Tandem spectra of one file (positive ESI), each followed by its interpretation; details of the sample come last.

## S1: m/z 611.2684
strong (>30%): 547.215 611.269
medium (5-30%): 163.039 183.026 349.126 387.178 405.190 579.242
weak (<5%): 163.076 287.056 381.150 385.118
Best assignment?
Best ion formula, uncertain: C30H43O13+. Another ion of the same compound would help confirm this. Eluted at 5.0 min.

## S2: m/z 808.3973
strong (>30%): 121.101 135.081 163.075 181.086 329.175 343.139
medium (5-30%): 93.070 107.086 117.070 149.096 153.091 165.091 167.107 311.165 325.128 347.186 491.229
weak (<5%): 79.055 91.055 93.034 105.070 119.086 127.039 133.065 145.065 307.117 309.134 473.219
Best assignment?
By mass alone: 135.081 C9H11O+, 121.101 C9H13+, 117.070 C9H9+, 107.086 C8H11+, 93.070 C7H9+. Formula: undetermined. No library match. Eluted at 4.6 min.

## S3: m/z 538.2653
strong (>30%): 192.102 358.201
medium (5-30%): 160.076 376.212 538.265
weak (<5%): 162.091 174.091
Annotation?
Best ion formula, uncertain: C25H41NNaO10+. Another ion of the same compound would help confirm this. Eluted at 4.0 min.
Annotated peaks: 538.265 = C25H41NNaO10+ (precursor); 358.201 = C19H29NNaO4+; 192.102 = C11H14NO2+; 160.076 = C10H10NO+

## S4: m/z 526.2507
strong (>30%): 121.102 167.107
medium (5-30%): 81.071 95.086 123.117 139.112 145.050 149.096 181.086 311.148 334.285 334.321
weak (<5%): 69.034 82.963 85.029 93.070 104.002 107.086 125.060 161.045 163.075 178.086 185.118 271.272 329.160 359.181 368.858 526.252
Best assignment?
[M+NH4]+ of C22H36O13; a weak lead is CC(=CCOC1OC(CO)C(O)C(O)C1O)CCC=C(C)C(=O)OC1OC(CO)C(O)C(O)C1O or something close to it. Eluted at 3.6 min.
Structure candidates for C22H36O13 [M+NH4]+, most likely first: 20% CC(=CCOC1OC(CO)C(O)C(O)C1O)CCC=C(C)C(=O)OC1OC(CO)C(O)C(O)C1O; 3% 6-O-Oleuropeoylsucrose, CC(C)(O)C1CC=C(C(=O)OCC2OC(OC3(CO)OC(CO)C(O)C3O)C(O)C(O)C2O)CC1; 77% none of these
Annotated peaks: 526.252 = C22H40NO13+ (precursor); 185.118 = C10H17O3+; 181.086 = C10H13O3+; 167.107 = C10H15O2+; 149.096 = C10H13O+; 145.050 = C6H9O4+; 139.112 = C9H15O+; 123.117 = C9H15+; 121.102 = C9H13+; 95.086 = C7H11+; 81.071 = C6H9+

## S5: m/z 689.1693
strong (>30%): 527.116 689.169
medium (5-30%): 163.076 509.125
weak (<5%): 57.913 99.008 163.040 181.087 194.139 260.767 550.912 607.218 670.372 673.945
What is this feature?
Best ion formula, uncertain: C30H34NaO17+. Eluted at 4.0 min.
Annotated peaks: 689.169 = C30H34NaO17+ (precursor); 527.116 = C24H24NaO12+; 181.087 = C10H13O3+; 163.076 = C10H11O2+; 163.040 = C9H7O3+; 99.008 = C4H3O3+

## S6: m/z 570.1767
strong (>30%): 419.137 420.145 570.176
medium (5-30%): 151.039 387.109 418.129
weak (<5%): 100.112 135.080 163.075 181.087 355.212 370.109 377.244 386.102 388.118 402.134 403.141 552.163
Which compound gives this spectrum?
Ranked ion formulas (unconfirmed): C32H28NO9+ 0.74. If right, neutral C32H27NO9, [M+H]+. If C32H28NO9+: fragments: 420.145 C24H22NO6+, 418.129 C24H20NO6+, 402.134 C24H20NO5+, 388.118 C23H18NO5+, 387.109 C20H19O8+, 386.102 C23H16NO5+, 370.109 C23H16NO4+, 181.087 C10H13O3+, 151.039 C8H7O3+. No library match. Eluted at 5.0 min.

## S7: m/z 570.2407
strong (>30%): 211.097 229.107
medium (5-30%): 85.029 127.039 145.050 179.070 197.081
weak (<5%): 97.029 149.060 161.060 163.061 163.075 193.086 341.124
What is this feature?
C23H40NO15+; most likely C23H36O15 as [M+NH4]+. No structure assigned. Eluted at 3.7 min.
Annotated peaks: 229.107 = C11H17O5+; 211.097 = C11H15O4+; 197.081 = C10H13O4+; 179.070 = C10H11O3+; 163.061 = C6H11O5+; 145.050 = C6H9O4+; 127.039 = C6H7O3+; 85.029 = C4H5O2+

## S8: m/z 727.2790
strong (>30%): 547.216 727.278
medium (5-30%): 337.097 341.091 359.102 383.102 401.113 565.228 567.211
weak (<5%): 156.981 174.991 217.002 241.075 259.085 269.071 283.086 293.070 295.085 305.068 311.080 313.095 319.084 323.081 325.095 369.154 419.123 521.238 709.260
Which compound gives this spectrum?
Neutral losses: C6H10O5 to 565.228, C6H12O6 to 547.216. Formula: undetermined. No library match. Eluted at 4.7 min.

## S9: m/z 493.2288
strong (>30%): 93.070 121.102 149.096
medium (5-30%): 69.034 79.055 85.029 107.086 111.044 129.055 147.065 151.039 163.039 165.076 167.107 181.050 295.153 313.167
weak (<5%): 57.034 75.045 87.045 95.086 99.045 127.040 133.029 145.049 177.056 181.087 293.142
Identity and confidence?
C22H37O12+; most likely C22H36O12 as [M+H]+. No structure assigned. Eluted at 3.9 min.
Annotated peaks: 313.167 = C16H25O6+; 295.153 = C16H23O5+; 181.050 = C9H9O4+; 167.107 = C10H15O2+; 165.076 = C6H13O5+; 163.039 = C9H7O3+; 151.039 = C8H7O3+; 149.096 = C10H13O+; 147.065 = C6H11O4+; 145.049 = C6H9O4+; 129.055 = C6H9O3+; 121.102 = C9H13+; 111.044 = C6H7O2+; 107.086 = C8H11+; 93.070 = C7H9+; 85.029 = C4H5O2+; 79.055 = C6H7+; 69.034 = C4H5O+; 57.034 = C3H5O+

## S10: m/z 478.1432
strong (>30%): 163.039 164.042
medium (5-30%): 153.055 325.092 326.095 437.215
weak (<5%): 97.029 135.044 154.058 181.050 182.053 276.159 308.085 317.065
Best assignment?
Ranked ion formulas (unconfirmed): C21H24N3O10+ 0.11. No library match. Eluted at 4.6 min.

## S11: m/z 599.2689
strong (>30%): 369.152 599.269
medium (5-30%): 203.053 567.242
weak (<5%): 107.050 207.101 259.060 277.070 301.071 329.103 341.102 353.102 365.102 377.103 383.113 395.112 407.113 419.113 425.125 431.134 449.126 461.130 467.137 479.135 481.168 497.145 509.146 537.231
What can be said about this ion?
Best ion formula, uncertain: C27H44NaO13+. This scan alone may not settle the call. Eluted at 4.4 min.
Annotated peaks: 599.269 = C27H44NaO13+ (precursor); 567.242 = C26H40NaO12+; 449.126 = C16H26NaO13+; 369.152 = C16H26NaO8+; 329.103 = C18H17O6+; 301.071 = C16H13O6+; 203.053 = C6H12NaO6+; 107.050 = C7H7O+

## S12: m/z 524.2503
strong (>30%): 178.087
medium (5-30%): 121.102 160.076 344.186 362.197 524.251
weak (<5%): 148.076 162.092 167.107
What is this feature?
Neutral losses: C6H12O6 to 344.186. Ranked ion formulas (unconfirmed): C26H38NO10+ 0.57. If right, neutral C26H34O10, [M+NH4]+. If C26H38NO10+: assigned ions: 362.197 C20H28NO5+, 344.186 C20H26NO4+, 178.087 C10H12NO2+, 160.076 C10H10NO+, 121.102 C9H13+. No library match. Eluted at 3.9 min.

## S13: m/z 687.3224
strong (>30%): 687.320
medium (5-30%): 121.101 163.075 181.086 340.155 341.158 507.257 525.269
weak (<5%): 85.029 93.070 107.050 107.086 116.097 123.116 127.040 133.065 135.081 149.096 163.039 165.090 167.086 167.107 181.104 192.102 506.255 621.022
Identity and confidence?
Neutral losses: C6H10O5 to 525.269. By mass alone: 127.040 C6H7O3+, 123.116 C9H15+, 121.101 C9H13+, 107.086 C8H11+, 107.050 C7H7O+, 93.070 C7H9+, 85.029 C4H5O2+. Formula: undetermined. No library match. Eluted at 4.8 min.

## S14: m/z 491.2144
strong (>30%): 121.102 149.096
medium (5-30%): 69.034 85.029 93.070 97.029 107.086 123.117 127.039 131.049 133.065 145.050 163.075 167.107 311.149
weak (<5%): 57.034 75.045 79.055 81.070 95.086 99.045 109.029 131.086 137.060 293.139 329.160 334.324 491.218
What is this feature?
C22H35O12+; most likely C22H34O12 as [M+H]+. No structure assigned. Eluted at 3.8 min.
Annotated peaks: 491.218 = C22H35O12+ (precursor); 311.149 = C16H23O6+; 293.139 = C16H21O5+; 167.107 = C10H15O2+; 163.075 = C10H11O2+; 149.096 = C10H13O+; 145.050 = C6H9O4+; 137.060 = C8H9O2+; 133.065 = C9H9O+; 131.049 = C9H7O+; 127.039 = C6H7O3+; 123.117 = C9H15+; 121.102 = C9H13+; 107.086 = C8H11+; 97.029 = C5H5O2+; 93.070 = C7H9+; 85.029 = C4H5O2+; 69.034 = C4H5O+

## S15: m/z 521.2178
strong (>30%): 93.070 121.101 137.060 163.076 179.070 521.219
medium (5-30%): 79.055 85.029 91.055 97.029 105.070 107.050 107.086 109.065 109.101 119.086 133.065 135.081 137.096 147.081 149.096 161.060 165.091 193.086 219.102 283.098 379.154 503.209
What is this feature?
Best ion formula, uncertain: C30H33O8+. Eluted at 4.9 min.
Annotated peaks: 521.219 = C30H33O8+ (precursor); 503.209 = C30H31O7+; 379.154 = C23H23O5+; 283.098 = C17H15O4+; 219.102 = C13H15O3+; 193.086 = C11H13O3+; 179.070 = C10H11O3+; 165.091 = C10H13O2+; 163.076 = C10H11O2+; 161.060 = C10H9O2+; 149.096 = C10H13O+; 147.081 = C10H11O+; 137.096 = C9H13O+; 137.060 = C8H9O2+; 135.081 = C9H11O+; 133.065 = C9H9O+; 121.101 = C9H13+; 119.086 = C9H11+; 109.101 = C8H13+; 109.065 = C7H9O+; 107.086 = C8H11+; 107.050 = C7H7O+; 105.070 = C8H9+; 97.029 = C5H5O2+; 93.070 = C7H9+; 91.055 = C7H7+; 85.029 = C4H5O2+; 79.055 = C6H7+

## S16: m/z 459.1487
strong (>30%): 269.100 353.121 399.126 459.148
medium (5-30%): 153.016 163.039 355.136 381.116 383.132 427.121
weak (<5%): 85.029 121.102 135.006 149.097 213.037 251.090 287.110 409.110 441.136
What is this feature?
Best ion formula, uncertain: C18H28NaO12+. Eluted at 4.3 min.
Annotated peaks: 459.148 = C18H28NaO12+ (precursor); 427.121 = C17H24NaO11+; 399.126 = C16H24NaO10+; 383.132 = C16H24NaO9+; 381.116 = C16H22NaO9+; 355.136 = C15H24NaO8+; 353.121 = C15H22NaO8+; 287.110 = C11H20NaO7+; 269.100 = C11H18NaO6+; 163.039 = C9H7O3+; 153.016 = C5H6NaO4+

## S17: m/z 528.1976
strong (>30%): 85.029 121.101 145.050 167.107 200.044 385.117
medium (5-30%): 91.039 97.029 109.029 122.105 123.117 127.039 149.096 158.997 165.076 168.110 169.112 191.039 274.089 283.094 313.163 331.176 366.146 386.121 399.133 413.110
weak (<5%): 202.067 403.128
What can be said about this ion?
Neutral losses: C6H10O5 to 366.146. By mass alone: 127.039 C6H7O3+, 123.117 C9H15+, 121.101 C9H13+, 97.029 C5H5O2+, 91.039 C3H7O3+, 85.029 C4H5O2+. Formula: undetermined. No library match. Eluted at 3.9 min.

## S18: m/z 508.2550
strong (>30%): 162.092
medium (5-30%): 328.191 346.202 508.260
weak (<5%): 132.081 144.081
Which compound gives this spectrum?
Neutral losses: C6H12O6 to 328.191. Ranked ion formulas (unconfirmed): C26H38NO9+ 0.81. If C26H38NO9+: peaks explained: 346.202 C20H28NO4+, 328.191 C20H26NO3+, 162.092 C10H12NO+. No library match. Eluted at 4.0 min.

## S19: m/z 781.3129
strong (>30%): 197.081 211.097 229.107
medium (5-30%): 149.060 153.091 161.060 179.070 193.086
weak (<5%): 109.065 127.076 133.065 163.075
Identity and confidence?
Best ion formula, uncertain: C34H53O20+. Eluted at 4.0 min.
Annotated peaks: 229.107 = C11H17O5+; 211.097 = C11H15O4+; 197.081 = C10H13O4+; 193.086 = C11H13O3+; 179.070 = C10H11O3+; 161.060 = C10H9O2+; 153.091 = C9H13O2+; 149.060 = C9H9O2+; 127.076 = C7H11O2+

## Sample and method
Organism or sample type: Penstemon hirsutus
Mass spectrometer: Orbitrap Fusion
Material: flower
Setting: botanical garden, adult live plants
Data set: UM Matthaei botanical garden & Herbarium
Keywords: Plant peptides
